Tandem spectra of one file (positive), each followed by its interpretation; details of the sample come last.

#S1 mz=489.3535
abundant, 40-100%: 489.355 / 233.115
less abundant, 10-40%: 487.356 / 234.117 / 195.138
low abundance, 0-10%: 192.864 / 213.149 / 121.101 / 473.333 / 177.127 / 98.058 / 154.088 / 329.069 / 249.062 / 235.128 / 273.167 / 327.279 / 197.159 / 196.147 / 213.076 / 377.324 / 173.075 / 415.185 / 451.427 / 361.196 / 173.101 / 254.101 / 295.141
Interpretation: Low-mass fragments fit 154.088 C8H12NO2+, 121.101 C9H13+. No formula scored well. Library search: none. RT 514 s.

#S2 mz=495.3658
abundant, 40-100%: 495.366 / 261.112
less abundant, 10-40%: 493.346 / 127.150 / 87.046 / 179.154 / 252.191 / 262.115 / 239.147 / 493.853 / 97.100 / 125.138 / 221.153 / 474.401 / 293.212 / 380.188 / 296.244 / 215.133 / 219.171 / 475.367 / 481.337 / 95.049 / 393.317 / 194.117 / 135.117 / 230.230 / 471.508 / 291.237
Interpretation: Composition C27H52NaO6+; not identified further. Another ion of the same compound would help confirm this. Some main peaks are unassigned, so the spectrum may be mixed. RT 481 s.

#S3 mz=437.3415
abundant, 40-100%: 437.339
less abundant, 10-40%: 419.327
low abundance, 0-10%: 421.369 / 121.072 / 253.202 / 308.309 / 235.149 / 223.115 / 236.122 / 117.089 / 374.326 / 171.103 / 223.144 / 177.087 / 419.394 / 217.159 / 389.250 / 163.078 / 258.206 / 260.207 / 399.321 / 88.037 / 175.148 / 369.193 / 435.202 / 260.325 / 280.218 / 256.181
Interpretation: Tentative composition C30H45O2+. A better scan would help confirm this. RT 496 s.

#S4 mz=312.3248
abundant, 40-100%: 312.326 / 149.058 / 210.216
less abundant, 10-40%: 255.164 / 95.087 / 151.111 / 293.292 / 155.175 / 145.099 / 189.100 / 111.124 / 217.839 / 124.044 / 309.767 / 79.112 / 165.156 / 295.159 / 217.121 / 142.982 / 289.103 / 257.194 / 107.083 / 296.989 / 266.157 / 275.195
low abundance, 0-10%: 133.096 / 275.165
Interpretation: Low-mass fragments fit 95.087 C7H11+. No formula scored well. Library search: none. RT 510 s.

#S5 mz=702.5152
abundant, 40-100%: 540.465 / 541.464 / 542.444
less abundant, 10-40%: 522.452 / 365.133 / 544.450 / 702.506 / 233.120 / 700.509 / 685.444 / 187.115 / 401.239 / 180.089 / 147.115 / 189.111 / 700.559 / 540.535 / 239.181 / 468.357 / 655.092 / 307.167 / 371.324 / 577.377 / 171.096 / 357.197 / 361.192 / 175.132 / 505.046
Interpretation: Neutral losses: C6H10O5 to 540.465, C6H12O6 to 522.452. No formula scored well. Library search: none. RT 486 s.

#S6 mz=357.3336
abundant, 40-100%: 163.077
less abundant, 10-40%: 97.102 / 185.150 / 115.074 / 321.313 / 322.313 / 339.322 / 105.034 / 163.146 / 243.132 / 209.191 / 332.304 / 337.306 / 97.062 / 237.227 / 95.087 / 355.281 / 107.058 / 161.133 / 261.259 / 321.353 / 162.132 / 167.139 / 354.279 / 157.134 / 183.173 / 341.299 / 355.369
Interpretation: Neutral losses: H2O to 339.322, 2 H2O to 321.313. Tentative composition C22H45O3+. A better scan would help confirm this. Some main peaks are unassigned, so the spectrum may be mixed. RT 471 s.

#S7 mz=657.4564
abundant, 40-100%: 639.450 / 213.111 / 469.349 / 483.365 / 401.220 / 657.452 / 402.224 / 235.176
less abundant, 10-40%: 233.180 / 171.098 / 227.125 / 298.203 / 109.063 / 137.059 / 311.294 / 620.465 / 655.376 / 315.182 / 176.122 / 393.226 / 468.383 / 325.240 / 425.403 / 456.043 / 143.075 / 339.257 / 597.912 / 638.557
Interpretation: Tentative composition C36H65O10+. A better scan would help confirm this. RT 495 s.

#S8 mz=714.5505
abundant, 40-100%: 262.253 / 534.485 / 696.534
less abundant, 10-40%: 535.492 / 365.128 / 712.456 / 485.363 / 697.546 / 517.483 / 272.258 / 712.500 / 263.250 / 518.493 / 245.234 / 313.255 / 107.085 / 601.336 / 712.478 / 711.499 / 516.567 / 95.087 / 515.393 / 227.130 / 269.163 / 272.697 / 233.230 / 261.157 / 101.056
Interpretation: Neutral losses: C6H12O6 to 534.485. Fragment formulas: 535.492 C38H63O+, 534.485 C34H64NO3+, 262.253 C18H32N+. Probably HexCer 34:2;O3, C40H75NO9, as [M+H]+. Estimated probability 0.74. RT 521 s.

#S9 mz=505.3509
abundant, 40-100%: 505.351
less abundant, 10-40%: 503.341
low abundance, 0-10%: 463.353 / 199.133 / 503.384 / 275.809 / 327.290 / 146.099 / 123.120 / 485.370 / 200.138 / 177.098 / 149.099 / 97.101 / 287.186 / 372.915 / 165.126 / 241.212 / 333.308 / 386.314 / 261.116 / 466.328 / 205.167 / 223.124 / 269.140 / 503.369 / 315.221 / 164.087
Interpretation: Low-mass fragments fit 97.101 C7H13+. No formula scored well. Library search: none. RT 496 s.

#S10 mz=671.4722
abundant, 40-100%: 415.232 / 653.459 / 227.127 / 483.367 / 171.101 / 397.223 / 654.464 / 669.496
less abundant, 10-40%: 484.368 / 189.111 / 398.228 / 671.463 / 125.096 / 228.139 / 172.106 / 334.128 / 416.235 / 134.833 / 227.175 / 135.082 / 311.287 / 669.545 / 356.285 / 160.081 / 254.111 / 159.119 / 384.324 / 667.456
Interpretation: Neutral losses: H2O to 653.459. Fragments: 653.459 C37H65O9+, 483.367 C28H51O6+, 415.232 C21H35O8+, 397.223 C21H33O7+, 227.127 C12H19O4+, 171.101 C9H15O3+. Tentative composition C37H67O10+. RT 501 s.

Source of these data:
Sample origin: Homo sapiens
MS platform: maXis (Bruker Daltonics maXis series)
Preparation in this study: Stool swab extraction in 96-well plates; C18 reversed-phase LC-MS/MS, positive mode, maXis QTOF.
Material: human stool
Project: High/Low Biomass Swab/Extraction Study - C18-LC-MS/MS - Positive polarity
